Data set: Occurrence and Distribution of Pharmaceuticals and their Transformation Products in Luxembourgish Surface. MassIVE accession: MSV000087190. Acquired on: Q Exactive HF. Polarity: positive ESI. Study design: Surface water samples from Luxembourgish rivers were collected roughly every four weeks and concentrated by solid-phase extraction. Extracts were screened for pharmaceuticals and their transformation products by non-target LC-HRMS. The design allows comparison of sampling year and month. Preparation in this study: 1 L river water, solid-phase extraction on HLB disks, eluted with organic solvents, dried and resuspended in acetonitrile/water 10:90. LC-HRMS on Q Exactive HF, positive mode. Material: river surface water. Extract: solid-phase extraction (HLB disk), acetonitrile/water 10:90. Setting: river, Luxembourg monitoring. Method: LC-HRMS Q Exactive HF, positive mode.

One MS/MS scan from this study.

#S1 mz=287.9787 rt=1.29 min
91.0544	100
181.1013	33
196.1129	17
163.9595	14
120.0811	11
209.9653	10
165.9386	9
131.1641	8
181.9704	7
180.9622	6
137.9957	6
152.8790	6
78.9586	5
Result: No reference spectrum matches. No confident formula.
